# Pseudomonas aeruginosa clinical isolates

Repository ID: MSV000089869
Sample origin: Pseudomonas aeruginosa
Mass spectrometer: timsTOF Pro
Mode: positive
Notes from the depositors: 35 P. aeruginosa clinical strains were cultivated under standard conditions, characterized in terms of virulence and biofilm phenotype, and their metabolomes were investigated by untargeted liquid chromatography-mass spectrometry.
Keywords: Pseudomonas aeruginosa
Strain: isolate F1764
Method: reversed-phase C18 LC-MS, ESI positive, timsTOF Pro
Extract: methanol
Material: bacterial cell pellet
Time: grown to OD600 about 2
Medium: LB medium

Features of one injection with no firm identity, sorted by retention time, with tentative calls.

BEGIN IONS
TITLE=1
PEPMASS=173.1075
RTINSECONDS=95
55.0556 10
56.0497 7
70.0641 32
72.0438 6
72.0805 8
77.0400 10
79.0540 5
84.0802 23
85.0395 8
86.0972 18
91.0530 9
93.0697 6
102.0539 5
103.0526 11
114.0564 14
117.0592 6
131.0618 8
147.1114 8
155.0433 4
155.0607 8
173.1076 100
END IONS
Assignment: Losses from the precursor: C3H6 to 131.0618. Low-mass fragments fit 93.0697 C7H9+, 79.0540 C6H7+.

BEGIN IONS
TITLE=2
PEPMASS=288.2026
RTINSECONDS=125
68.0485 8
69.0583 7
70.0647 100 C4H8N+
71.0483 4
79.0542 8 C6H7+
82.0628 9
84.0797 5
86.1037 14
87.0928 12
91.0534 7 C7H7+
113.1138 7
115.0870 8 C5H11N2O+
122.0714 6 C6H8N3+
123.1056 7
127.0495 7 C5H7N2O2+
127.0858 10 C6H11N2O+
133.1058 5
136.0405 4
140.0030 7
156.1022 14 C8H14NO2+
157.1340 7 C8H17N2O+
169.1010 7
175.1204 38
176.1200 16
225.1749 7
228.1702 14 C11H22N3O2+
229.1590 6
230.1611 6 C9H20N5O2+
233.1146 8
254.1537 5
271.1768 10 C12H23N4O3+
272.1917 5
288.2033 12 C12H26N5O3+ (precursor)
END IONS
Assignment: Ion C12H26N5O3+, likely [M+H]+ of C12H25N5O3; structure open.
Possible structures for C12H25N5O3 [M+H]+ (probability): CCC(C)C(NC(=O)C(N)CCCN=C(N)N)C(=O)O, p=0.14; Arginylleucine, CC(C)CC(NC(=O)C(N)CCCNC(=N)N)C(=O)O, p=0.04; none of these, p=0.82

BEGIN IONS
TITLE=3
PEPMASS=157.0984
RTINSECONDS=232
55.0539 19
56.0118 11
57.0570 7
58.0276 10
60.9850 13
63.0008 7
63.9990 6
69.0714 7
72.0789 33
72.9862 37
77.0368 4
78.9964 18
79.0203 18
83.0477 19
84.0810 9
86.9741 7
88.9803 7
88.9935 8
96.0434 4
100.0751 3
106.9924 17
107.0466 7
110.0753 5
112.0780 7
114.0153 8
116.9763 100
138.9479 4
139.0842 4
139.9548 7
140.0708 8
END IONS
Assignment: Low-mass fragments fit 84.0810 C5H10N+, 55.0539 C4H7+.

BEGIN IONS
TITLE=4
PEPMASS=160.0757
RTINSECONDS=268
53.0373 1
55.9348 1
72.9867 1
77.0387 6 C6H5+
78.0410 1
89.0389 2 C7H5+
90.0458 1
102.0470 2
103.0548 4 C8H7+
105.0433 2
105.0701 1
115.0553 10 C9H7+
116.0602 2
117.0569 3
118.0652 3 C8H8N+
128.0509 3
130.0654 42 C9H8N+
131.0705 4
132.0807 22 C9H10N+
142.0656 4 C10H8N+
143.0737 4 C10H9N+•
158.0621 1
160.0759 100 C10H10NO+ (precursor)
END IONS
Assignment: Tentatively quinolin-4-ylmethanol, OCc1ccnc2ccccc12 (C10H9NO, [M+H]+).
Possible structures for C10H9NO [M+H]+ (probability): quinolin-4-ylmethanol, OCc1ccnc2ccccc12, p=0.59; none of these, p=0.41

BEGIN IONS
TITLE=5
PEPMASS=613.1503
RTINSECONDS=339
70.0642 13 C4H8N+
72.0806 2
84.0438 4
84.0799 4
97.0284 50 C5H5O2+
98.0310 5
112.0513 4
119.0362 3
129.1034 3
135.0301 4
136.0624 100 C5H6N5+
137.0659 6
152.0570 18 C5H6N5O+
153.0618 4
173.0916 4
181.0490 2
187.1092 9
214.1147 2
250.0952 4
268.1034 5
348.0694 2
387.2228 2
462.1014 16
463.1043 2
END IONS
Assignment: Ion C20H26N10O11P+, likely [M+H]+ of C20H25N10O11P; structure open.
Possible structures for C20H25N10O11P [M+H]+ (probability): Nc1nc2c(ncn2C2OC(CO)C(OP(=O)(O)OCC3OC(n4cnc5c(N)ncnc54)C(O)C3O)C2O)c(=O)[nH]1, p=0.14; Nc1nc2c(ncn2C2OC(CO)C(O)C2OP(=O)(O)OCC2OC(n3cnc4c(N)ncnc43)C(O)C2O)c(=O)[nH]1, p=0.10; Nc1nc2c(ncn2C2OC(COP(=O)(O)OC3C(CO)OC(n4cnc5c(N)ncnc54)C3O)C(O)C2O)c(=O)[nH]1, p=0.08; none of these, p=0.68

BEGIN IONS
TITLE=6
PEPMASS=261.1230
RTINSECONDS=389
53.0382 5 C4H5+
55.0170 5 C3H3O+
56.0495 24 C3H6N+
60.0543 5
70.0651 100 C4H8N+
79.0527 5
84.0443 29 C4H6NO+
84.0794 27
86.0960 46 C5H12N+
87.9841 5
91.0550 56 C7H7+
102.0565 11
110.0724 17
112.0114 5
115.0544 7 C9H7+
120.0806 24 C8H10N+
124.0204 6
127.0867 8 C6H11N2O+
129.1041 8
130.0659 20 C9H8N+
130.0875 8
132.1031 16
137.0546 5
147.1136 6
148.0571 4
156.0762 24
157.0767 7
157.1335 9
173.1315 5
175.0858 30 C10H11N2O+
178.0685 5
182.0698 7
203.0830 39
242.0965 4
244.1649 10
245.0935 10 C13H13N2O3+
END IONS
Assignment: Ion C14H17N2O3+, likely [M+H]+ of C14H16N2O3; structure open.
Possible structures for C14H16N2O3 [M+H]+ (probability): cyclo(tyrosyl-prolyl), O=C1NC(Cc2ccc(O)cc2)C(=O)N2CCCC12, p=0.15; cyclo(Phe-4-Hyp), O=C1C(Cc2ccccc2)N=C(O)C2CC(O)CN12, p=0.05; cyclo(-L-Phe-D-6-Hyp), O=C1C(Cc2ccccc2)N=C(O)C2(O)CCCN12, p=0.04; none of these, p=0.76

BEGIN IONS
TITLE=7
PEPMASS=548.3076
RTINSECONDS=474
69.0690 2
70.0644 100 C4H8N+
71.0685 6
72.0806 17 C4H10N+
84.0443 7 C4H6NO+
84.0796 2
86.0960 17 C5H12N+
102.0555 4 C4H8NO2+
104.0515 3
120.0813 5 C8H10N+
126.0574 2
136.0758 40 C8H10NO+
137.0785 2
144.0640 2
183.1494 29 C10H19N2O+
184.1522 4
189.1228 7 C8H17N2O3+
203.1059 3
211.1444 21 C11H19N2O2+
217.1362 3
223.1086 3
229.1179 2
229.1538 3
235.1442 11 C13H19N2O2+
236.1465 2
245.1241 4
263.1390 3
286.1756 53 C13H24N3O4+
287.1785 7
320.1610 5 C16H22N3O4+
END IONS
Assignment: Ion C27H42N5O7+, likely [M+H]+ of C27H41N5O7; structure open. Class: Polypeptides. This scan alone may not settle the call.
Possible structures for C27H41N5O7 [M+H]+ (probability): CC(C)CC(NC(=O)C1CCCN1C(=O)C(NC(=O)C(N)Cc1ccc(O)cc1)C(C)C)C(=O)NCC(=O)O (in silico), p=0.06; CCC(C)C(NC(=O)C1CCCN1C(=O)C(NC(=O)C(N)Cc1ccc(O)cc1)C(C)C)C(=O)NCC(=O)O (in silico), p=0.04; none of these, p=0.90

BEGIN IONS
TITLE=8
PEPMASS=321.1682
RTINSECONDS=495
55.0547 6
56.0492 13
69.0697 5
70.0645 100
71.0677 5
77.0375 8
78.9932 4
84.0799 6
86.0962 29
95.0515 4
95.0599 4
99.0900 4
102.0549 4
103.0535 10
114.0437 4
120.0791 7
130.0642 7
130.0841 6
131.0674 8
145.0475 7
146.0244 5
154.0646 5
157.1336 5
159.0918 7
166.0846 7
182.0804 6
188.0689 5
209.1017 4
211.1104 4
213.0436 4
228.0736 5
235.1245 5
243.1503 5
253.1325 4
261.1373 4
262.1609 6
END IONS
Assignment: Low-mass fragments fit 159.0918 C10H11N2+, 103.0535 C8H7+, 86.0962 C5H12N+, 84.0799 C5H10N+, 70.0645 C4H8N+, 69.0697 C5H9+, 56.0492 C3H6N+, 55.0547 C4H7+. Commonly read as 86.0962 (leucine or isoleucine immonium), 70.0645 (proline immonium), though other structures fit.

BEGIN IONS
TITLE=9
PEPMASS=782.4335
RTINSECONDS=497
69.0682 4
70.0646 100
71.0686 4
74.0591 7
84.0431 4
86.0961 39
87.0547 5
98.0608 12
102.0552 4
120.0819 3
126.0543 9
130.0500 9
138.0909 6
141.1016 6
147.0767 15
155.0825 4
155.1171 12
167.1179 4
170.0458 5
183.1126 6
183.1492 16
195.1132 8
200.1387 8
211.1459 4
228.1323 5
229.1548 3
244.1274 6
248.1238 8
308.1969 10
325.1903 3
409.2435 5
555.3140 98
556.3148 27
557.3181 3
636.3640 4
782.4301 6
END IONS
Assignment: Low-mass fragments fit 130.0500 C5H8NO3+, 98.0608 C5H8NO+, 87.0547 C3H7N2O+, 86.0961 C5H12N+, 70.0646 C4H8N+. Commonly read as 86.0961 (leucine or isoleucine immonium), 70.0646 (proline immonium), though other structures fit.

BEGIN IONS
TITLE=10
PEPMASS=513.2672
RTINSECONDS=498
56.0495 12 C3H6N+
60.0444 8 C2H6NO+
66.0341 6 C4H4N+
70.0278 9
70.0643 100 C4H8N+
72.0800 35 C4H10N+
74.0604 6 C3H8NO+
82.0649 10 C5H8N+
84.0452 8 C4H6NO+
84.0790 8
86.0957 32 C5H12N+
91.0552 9 C7H7+
102.0572 7
110.0726 23
113.1079 8 C6H13N2+
120.0804 9 C8H10N+
129.1026 11 C6H13N2O+
136.0770 15
155.1172 5 C8H15N2O+
156.0763 10 C6H10N3O2+
158.0616 6
183.0744 8 C6H12N2NaO3+
183.1516 6
185.1614 6
190.1226 6 C12H16NO+
201.1224 12 C9H17N2O3+
203.1008 6 C6H16N2NaO4+
217.1349 6 C13H17N2O+
226.1174 6
229.1545 9 C11H21N2O3+
233.1261 9 C11H18N2NaO2+
314.1705 6
400.1837 21 C19H27N3NaO5+
401.1852 8
424.2454 6
513.2684 89 C25H38N4NaO6+ (precursor)
END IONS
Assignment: Ion C25H38N4NaO6+, likely [M+Na]+ of C25H38N4O6; structure open. This ion alone may not settle the call.

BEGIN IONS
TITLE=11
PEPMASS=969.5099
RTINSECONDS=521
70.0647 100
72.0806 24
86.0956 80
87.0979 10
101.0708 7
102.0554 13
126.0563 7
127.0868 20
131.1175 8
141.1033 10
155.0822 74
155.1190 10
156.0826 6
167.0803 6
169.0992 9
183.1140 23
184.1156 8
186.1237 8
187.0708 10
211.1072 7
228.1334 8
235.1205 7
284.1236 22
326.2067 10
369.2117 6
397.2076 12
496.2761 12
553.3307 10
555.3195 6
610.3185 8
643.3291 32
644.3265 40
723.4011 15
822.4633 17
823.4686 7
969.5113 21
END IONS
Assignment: Low-mass fragments fit 127.0868 C6H11N2O+, 102.0554 C4H8NO2+, 101.0708 C4H9N2O+, 86.0956 C5H12N+, 72.0806 C4H10N+, 70.0647 C4H8N+. Commonly read as 86.0956 (leucine or isoleucine immonium), 70.0647 (proline immonium), though other structures fit.

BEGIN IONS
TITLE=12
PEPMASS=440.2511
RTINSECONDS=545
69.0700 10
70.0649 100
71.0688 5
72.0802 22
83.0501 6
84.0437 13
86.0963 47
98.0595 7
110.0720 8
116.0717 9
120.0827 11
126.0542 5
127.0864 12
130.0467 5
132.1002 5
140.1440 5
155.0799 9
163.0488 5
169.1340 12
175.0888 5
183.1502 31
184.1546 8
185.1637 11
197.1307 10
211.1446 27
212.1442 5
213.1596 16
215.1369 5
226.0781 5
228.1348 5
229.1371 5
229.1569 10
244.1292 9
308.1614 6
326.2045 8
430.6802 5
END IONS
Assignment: Low-mass fragments fit 169.1340 C9H17N2O+, 140.1440 C9H18N+, 86.0963 C5H12N+, 84.0437 C4H6NO+, 83.0501 C5H7O+, 72.0802 C4H10N+, 70.0649 C4H8N+, 69.0700 C5H9+. Commonly read as 86.0963 (leucine or isoleucine immonium), 70.0649 (proline immonium), though other structures fit.

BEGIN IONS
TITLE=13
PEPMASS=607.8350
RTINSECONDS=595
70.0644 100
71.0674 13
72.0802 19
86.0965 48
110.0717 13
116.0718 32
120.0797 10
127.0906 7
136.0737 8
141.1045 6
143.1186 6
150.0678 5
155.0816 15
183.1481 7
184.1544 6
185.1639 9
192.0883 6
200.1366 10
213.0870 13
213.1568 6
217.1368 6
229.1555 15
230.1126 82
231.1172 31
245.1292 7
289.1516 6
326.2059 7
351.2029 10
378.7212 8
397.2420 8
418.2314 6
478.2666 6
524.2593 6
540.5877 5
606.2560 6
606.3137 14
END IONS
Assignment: Low-mass fragments fit 143.1186 C7H15N2O+, 86.0965 C5H12N+, 72.0802 C4H10N+, 70.0644 C4H8N+. Commonly read as 86.0965 (leucine or isoleucine immonium), 70.0644 (proline immonium), though other structures fit.

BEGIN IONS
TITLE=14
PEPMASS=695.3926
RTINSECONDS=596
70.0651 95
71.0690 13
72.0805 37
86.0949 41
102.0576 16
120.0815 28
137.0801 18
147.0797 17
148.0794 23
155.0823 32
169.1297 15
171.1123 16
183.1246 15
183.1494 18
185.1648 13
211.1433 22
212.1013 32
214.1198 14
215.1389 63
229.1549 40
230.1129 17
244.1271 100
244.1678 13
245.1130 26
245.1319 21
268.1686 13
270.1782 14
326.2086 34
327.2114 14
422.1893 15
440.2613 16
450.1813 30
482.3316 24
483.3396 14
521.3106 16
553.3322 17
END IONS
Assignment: Low-mass fragments fit 120.0815 C8H10N+, 72.0805 C4H10N+, 70.0651 C4H8N+. Commonly read as 120.0815 (phenylalanine immonium), 70.0651 (proline immonium), though other structures fit.

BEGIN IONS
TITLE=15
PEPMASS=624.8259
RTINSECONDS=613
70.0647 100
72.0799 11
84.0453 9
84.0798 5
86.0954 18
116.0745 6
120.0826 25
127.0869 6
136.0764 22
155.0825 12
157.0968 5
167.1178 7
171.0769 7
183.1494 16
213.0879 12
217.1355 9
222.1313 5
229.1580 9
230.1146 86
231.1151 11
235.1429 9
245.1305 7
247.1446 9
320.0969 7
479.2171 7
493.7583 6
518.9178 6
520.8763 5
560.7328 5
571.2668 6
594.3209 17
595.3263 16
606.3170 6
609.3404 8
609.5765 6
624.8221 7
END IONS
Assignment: Low-mass fragments fit 136.0764 C8H10NO+, 127.0869 C6H11N2O+, 84.0453 C4H6NO+, 72.0799 C4H10N+, 70.0647 C4H8N+. Commonly read as 136.0764 (tyrosine immonium), 70.0647 (proline immonium), though other structures fit.

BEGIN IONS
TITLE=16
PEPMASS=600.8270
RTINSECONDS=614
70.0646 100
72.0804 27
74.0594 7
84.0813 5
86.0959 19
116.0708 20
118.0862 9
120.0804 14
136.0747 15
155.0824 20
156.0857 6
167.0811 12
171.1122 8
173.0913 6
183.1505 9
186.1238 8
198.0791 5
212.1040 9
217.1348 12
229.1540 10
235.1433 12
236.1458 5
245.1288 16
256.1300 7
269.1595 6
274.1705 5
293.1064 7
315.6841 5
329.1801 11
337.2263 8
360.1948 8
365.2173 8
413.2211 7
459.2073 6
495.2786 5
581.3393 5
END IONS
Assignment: Low-mass fragments fit 120.0804 C8H10N+, 118.0862 C5H12NO2+, 116.0708 C5H10NO2+, 86.0959 C5H12N+, 74.0594 C3H8NO+, 72.0804 C4H10N+, 70.0646 C4H8N+. Commonly read as 86.0959 (leucine or isoleucine immonium), 70.0646 (proline immonium), though other structures fit.
